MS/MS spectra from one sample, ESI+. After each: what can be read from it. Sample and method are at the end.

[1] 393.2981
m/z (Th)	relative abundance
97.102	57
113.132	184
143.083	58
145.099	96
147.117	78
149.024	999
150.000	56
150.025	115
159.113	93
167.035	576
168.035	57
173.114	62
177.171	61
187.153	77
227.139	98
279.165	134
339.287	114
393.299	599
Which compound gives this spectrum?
Tentative composition C24H41O4+. Confidence 0.85. tR 8.4 min.
Assigned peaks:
97.102 = C7H13+
113.132 = C8H17+
147.117 = C11H15+
149.024 = C8H5O3+
167.035 = C8H7O4+
339.287 = C21H39O3+
393.299 = C24H41O4+ precursor
Structure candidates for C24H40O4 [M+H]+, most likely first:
Hyodeoxycholic acid, CC(CCC(=O)O)C1CCC2C3CC(O)C4CC(O)CCC4(C)C3CCC12C 24%
ChenoDeoxyCholic acid, CC(CCC(=O)O)C1CCC2C3C(O)CC4CC(O)CCC4(C)C3CCC12C 4%
none of these 72%

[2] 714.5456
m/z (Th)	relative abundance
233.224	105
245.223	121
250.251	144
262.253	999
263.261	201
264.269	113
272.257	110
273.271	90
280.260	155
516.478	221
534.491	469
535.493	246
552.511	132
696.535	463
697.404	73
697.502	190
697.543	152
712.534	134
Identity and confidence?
A weak lead: HexCer 34:2;O3, C40H75NO9, [M+H]+. Confidence 0.56. tR 8.5 min.
Assigned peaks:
250.251 = C17H32N+
262.253 = C18H32N+
264.269 = C18H34N+
272.257 = C16H34NO2+
516.478 = C34H62NO2+
534.491 = C34H64NO3+
535.493 = C38H63O+
552.511 = C38H66NO+
696.535 = C40H74NO8+

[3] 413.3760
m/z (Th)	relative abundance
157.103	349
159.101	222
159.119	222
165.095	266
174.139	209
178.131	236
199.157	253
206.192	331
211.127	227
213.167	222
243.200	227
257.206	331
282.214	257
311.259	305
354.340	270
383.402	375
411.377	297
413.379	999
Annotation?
The ion is C29H49O+. This scan alone may not settle the call. Some main peaks are unassigned, so the spectrum may be mixed. tR 8.5 min.

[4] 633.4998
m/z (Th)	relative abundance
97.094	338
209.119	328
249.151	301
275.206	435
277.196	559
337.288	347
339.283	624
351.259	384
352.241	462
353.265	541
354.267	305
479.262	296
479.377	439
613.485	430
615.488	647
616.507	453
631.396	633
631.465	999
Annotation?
Tentative composition C39H69O6+. This scan alone may not settle the call. Some main peaks are unassigned, so the spectrum may be mixed. tR 8.5 min.

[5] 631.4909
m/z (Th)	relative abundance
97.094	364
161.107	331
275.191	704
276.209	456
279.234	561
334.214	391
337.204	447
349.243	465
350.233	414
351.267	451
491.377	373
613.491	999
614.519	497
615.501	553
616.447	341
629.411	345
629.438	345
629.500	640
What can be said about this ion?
Tentative composition C37H68NaO6+. Another ion of the same compound would help confirm this. Some main peaks are unassigned, so the spectrum may be mixed. tR 8.7 min.

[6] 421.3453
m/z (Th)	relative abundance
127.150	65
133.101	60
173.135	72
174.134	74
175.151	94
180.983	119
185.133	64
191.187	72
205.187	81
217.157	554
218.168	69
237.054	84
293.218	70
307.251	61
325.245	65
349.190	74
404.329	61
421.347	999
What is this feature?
Tentative composition C30H45O+. tR 8.7 min.

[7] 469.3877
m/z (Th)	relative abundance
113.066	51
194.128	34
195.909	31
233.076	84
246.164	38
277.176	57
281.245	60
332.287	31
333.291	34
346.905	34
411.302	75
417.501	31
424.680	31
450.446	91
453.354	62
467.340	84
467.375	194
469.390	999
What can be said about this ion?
Tentative composition C26H54NaO5+. Another ion of the same compound would help confirm this. tR 8.6 min.

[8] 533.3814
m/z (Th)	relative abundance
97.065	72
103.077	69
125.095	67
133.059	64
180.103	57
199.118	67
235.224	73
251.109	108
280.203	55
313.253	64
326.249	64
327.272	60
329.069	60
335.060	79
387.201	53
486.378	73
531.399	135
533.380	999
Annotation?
Tentative composition C30H54NaO6+. Another ion of the same compound would help confirm this. tR 8.3 min.

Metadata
Source: Homo sapiens
MS platform: maXis
This injection: clinical group: deceased; extract: 80% methanol; material: skin swab; method: reverse phase C18, positive ESI, maXis II; treatment: decomposition of donor body outdoors
Data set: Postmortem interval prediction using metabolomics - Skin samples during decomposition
